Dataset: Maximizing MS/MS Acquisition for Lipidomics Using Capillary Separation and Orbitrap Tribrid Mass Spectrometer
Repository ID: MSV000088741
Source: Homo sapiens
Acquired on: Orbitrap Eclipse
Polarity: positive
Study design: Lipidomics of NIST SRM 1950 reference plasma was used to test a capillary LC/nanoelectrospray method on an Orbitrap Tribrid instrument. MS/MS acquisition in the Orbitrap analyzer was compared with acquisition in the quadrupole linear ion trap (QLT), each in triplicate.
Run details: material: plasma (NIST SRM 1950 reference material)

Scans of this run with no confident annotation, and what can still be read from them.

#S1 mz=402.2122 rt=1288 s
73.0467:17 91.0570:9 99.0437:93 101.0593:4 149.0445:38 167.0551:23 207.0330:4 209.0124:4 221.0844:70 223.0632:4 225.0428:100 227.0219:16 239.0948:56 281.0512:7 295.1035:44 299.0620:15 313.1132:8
Reads as siloxane background ion. Confidence 0.95.

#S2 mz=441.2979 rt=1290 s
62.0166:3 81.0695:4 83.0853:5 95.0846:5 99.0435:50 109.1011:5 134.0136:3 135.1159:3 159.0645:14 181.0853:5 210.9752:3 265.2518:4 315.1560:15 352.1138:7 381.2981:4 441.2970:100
Formula candidates: C21H46O7P+ (score 0.57, explains 69%); C26H42NaO4+ (score 0.10, explains 74%). Top candidate: [M+H]+ of C21H45O7P. If C21H46O7P+: fragments: 315.1560 C12H28O7P+, 265.2518 C18H33O+, 181.0853 C10H13O3+, 159.0645 C7H11O4+, 135.1159 C10H15+, 109.1011 C8H13+, 99.0435 C5H7O2+, 95.0846 C7H11+, 83.0853 C6H11+, 81.0695 C6H9+. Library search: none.

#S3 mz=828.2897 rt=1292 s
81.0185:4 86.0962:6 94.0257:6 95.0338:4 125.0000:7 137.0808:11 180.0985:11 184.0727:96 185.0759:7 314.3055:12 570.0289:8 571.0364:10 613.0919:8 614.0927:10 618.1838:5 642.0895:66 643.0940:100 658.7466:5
Fragments with one fitting formula: 137.0808 C5H13O4+, 86.0962 C5H12N+. No formula scored well. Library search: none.

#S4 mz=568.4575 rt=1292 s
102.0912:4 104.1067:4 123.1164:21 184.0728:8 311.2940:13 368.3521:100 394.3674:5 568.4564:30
Likely formula C33H61NO6 ([M+H]+, ion C33H62NO6+). Confidence 0.81.
Fragment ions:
- 123.1164 = C9H15+
- 311.2940 = C20H39O2+
- 368.3521 = C23H46NO2+
- 394.3674 = C25H48NO2+
- 568.4564 = C33H62NO6+ (precursor)
Ranked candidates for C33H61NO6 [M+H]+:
- 21% CCCCCCCCCCCCCCCCCC(=O)OCCN1C(C)(C)CC(OC(=O)CCC(=O)O)CC1(C)C (in silico)
- 79% not listed

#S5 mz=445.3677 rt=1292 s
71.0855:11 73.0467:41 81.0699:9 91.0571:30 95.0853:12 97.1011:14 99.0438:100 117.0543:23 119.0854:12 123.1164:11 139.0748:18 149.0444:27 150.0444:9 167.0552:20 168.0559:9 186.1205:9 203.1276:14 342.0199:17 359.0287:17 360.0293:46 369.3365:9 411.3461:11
Best ion formula, uncertain: C29H49O3+. Some main peaks are unassigned, so the spectrum may be mixed.

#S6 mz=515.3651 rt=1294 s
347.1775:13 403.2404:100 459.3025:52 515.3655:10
The ion is C32H52O3P+.

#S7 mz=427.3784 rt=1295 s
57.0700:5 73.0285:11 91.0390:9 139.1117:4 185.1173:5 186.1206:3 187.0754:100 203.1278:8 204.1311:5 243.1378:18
Likely formula C26H50O4 ([M+H]+, ion C26H51O4+).

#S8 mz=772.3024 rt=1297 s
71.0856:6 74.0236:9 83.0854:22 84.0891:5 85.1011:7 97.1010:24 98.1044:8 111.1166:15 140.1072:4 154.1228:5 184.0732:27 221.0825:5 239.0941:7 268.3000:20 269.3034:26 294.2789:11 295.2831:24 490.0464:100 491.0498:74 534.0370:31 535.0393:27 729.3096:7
Fragments with one fitting formula: 154.1228 C9H16NO+, 111.1166 C8H15+, 97.1010 C7H13+, 85.1011 C6H13+, 83.0854 C6H11+, 74.0236 C2H4NO2+, 71.0856 C5H11+. No formula scored well. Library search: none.

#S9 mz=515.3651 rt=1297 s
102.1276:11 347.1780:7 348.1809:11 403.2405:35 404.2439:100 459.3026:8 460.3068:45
The ion is C32H52O3P+. This scan alone may not settle the call.

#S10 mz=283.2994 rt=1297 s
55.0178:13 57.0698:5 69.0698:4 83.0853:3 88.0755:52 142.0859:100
The ion is C19H39O+. This scan alone may not settle the call. Some main peaks are unassigned, so the spectrum may be mixed.

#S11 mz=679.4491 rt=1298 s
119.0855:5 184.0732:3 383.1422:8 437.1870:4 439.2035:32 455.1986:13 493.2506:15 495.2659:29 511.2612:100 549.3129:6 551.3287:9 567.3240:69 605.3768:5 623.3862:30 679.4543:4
Likely formula C42H63O5P ([M+H]+, ion C42H64O5P+). Confidence 0.88.
Fragment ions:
- 119.0855 = C9H11+
- 439.2035 = C26H32O4P+
- 493.2506 = C30H38O4P+
- 495.2659 = C30H40O4P+
- 511.2612 = C30H40O5P+
- 549.3129 = C34H46O4P+
- 551.3287 = C34H48O4P+
- 623.3862 = C38H56O5P+ (loss of C4H8)
- 679.4543 = C42H64O5P+ (precursor)
Ranked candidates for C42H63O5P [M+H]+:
- 15% CC(C)(C)c1ccc(OP(=O)(Oc2ccc(C(C)(C)C)cc2C(C)(C)C)Oc2ccc(C(C)(C)CO)cc2C(C)(C)C)c(C(C)(C)C)c1 (in silico)
- 3% CC(C)(C)c1ccc(OP(=O)(Oc2ccc(C(C)(C)C)cc2C(C)(C)C)Oc2ccc(C(C)(C)C)cc2C(C)(C)CO)c(C(C)(C)C)c1 (in silico)
- 82% not listed

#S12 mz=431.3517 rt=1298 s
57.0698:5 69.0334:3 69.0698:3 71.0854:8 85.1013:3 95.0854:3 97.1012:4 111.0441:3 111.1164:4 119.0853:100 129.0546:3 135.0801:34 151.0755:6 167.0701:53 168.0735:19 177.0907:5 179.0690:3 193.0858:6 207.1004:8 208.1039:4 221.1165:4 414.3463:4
Likely formula C28H46O3 ([M+H]+, ion C28H47O3+). Confidence 0.71.
Fragment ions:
- 57.0698 = C4H9+
- 71.0854 = C5H11+
- 97.1012 = C7H13+
- 119.0853 = C9H11+
- 135.0801 = C9H11O+
- 151.0755 = C9H11O2+
- 167.0701 = C9H11O3+
- 177.0907 = C11H13O2+
- 193.0858 = C11H13O3+
- 207.1004 = C12H15O3+
- 221.1165 = C13H17O3+
Ranked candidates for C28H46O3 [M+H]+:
- 14% CC(=CCC1=C(O)C(C)=C(C)C(=O)C1=O)CCCC(C)CCCC(C)CCCC(C)C
- 6% COC1=CC(=O)C(C)=C(CC=C(C)CCCC(C)CCCC(C)CCCC(C)C)C1=O (in silico)
- 4% COC1=C(CC=C(C)CCCC(C)CCCC(C)CCCC(C)C)C(=O)C(C)=CC1=O
- 76% not listed

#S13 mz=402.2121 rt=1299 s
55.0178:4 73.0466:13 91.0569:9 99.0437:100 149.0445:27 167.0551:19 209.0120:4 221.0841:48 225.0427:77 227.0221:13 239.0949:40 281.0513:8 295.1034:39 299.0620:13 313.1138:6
Reads as siloxane background ion. Confidence 0.95.

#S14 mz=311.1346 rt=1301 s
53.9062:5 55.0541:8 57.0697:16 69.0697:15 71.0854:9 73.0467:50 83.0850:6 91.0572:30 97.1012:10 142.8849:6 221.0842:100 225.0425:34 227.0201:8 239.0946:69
Reads as siloxane background ion. Confidence 0.95.

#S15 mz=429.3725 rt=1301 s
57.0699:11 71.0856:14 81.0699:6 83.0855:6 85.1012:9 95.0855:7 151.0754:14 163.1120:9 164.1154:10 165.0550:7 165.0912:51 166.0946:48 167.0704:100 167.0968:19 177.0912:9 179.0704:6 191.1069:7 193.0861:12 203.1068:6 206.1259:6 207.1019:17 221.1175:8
The ion is C29H49O2+. Some main peaks are unassigned, so the spectrum may be mixed.

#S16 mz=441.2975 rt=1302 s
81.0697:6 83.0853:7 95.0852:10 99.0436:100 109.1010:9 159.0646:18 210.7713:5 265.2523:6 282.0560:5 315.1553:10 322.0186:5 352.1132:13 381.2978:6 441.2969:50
Formula candidates: C21H46O7P+ (score 0.61, explains 71%); C26H42NaO4+ (score 0.13, explains 77%). Top candidate: [M+H]+ of C21H45O7P. If C21H46O7P+: assigned ions: 315.1553 C12H28O7P+, 265.2523 C18H33O+, 159.0646 C7H11O4+, 109.1010 C8H13+, 99.0436 C5H7O2+, 95.0852 C7H11+, 83.0853 C6H11+, 81.0697 C6H9+. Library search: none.

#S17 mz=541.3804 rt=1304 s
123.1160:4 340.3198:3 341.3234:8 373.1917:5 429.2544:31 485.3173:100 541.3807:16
Best ion formula, uncertain: C34H54O3P+. Confidence 0.52.
Fragment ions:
- 123.1160 = C9H15+
- 373.1917 = C22H30O3P+
- 429.2544 = C26H38O3P+
- 485.3173 = C30H46O3P+ (loss of C4H8)
- 541.3807 = C34H54O3P+ (precursor)

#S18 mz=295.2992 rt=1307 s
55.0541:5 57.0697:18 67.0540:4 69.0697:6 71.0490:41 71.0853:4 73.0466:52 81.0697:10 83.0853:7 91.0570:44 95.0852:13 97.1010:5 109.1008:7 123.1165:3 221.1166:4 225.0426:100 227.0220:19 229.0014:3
Likely formula C20H38O ([M+H]+, ion C20H39O+). Some main peaks are unassigned, so the spectrum may be mixed.

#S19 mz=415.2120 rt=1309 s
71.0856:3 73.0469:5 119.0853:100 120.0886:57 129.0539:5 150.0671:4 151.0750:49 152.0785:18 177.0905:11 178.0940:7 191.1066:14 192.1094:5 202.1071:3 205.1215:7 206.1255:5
Best ion formula, uncertain: C24H31O6+. Confidence 0.55.
Fragment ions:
- 119.0853 = C9H11+
- 129.0539 = C6H9O3+
- 151.0750 = C9H11O2+
- 177.0905 = C11H13O2+
- 191.1066 = C12H15O2+
- 205.1215 = C13H17O2+

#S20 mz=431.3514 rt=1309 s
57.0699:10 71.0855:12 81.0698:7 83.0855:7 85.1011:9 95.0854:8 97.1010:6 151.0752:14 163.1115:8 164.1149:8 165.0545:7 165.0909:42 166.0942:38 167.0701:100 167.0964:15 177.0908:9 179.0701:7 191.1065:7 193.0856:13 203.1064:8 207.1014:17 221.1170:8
The ion is C28H47O3+. This scan alone may not settle the call. Confidence 0.91.
Fragment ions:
- 57.0699 = C4H9+
- 71.0855 = C5H11+
- 81.0698 = C6H9+
- 83.0855 = C6H11+
- 85.1011 = C6H13+
- 95.0854 = C7H11+
- 97.1010 = C7H13+
- 151.0752 = C9H11O2+
- 163.1115 = C11H15O+
- 165.0545 = C9H9O3+
- 165.0909 = C10H13O2+
- 167.0701 = C9H11O3+
- 177.0908 = C11H13O2+
- 179.0701 = C10H11O3+
- 191.1065 = C12H15O2+
- 193.0856 = C11H13O3+
- 203.1064 = C13H15O2+
- 207.1014 = C12H15O3+
- 221.1170 = C13H17O3+
Ranked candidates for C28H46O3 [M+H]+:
- 10% CC(=CCC1=C(O)C(C)=C(C)C(=O)C1=O)CCCC(C)CCCC(C)CCCC(C)C
- 3% CC1=C(C)C2=C(CCC(C)(CCCC(C)CCCC(C)CCCC(C)C)O2)C(=O)C1=O
- 3% Cc1c(O)cc2c(c1C)OC(C)(CCCC(C)CCCC(C)CCCC(C)C)CC2=O
- 84% not listed

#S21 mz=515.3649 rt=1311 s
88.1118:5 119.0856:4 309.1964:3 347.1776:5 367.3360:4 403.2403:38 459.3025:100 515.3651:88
Likely formula C32H51O3P ([M+H]+, ion C32H52O3P+). Likely class: Benzene and substituted derivatives. Confidence 0.89.
Fragment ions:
- 367.3360 = C27H43+
- 459.3025 = C28H44O3P+ (loss of C4H8)
- 515.3651 = C32H52O3P+ (precursor)
Ranked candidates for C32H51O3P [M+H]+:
- 21% Irgafos 38, CCOP(Oc1c(C)cc(C(C)(C)C)cc1C(C)(C)C)Oc1c(C)cc(C(C)(C)C)cc1C(C)(C)C
- 7% CCCCOP(Oc1ccc(C(C)(C)C)cc1C(C)(C)C)Oc1ccc(C(C)(C)C)cc1C(C)(C)C (in silico)
- 7% tert-butyl bis(2,4-ditert-butylphenyl) phosphite, CC(C)(C)OP(Oc1ccc(C(C)(C)C)cc1C(C)(C)C)Oc1ccc(C(C)(C)C)cc1C(C)(C)C
- 65% not listed

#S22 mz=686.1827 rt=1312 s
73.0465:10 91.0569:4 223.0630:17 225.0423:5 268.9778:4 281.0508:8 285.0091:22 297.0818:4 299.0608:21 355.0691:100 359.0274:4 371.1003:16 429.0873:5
Reads as siloxane background ion. Confidence 0.95.
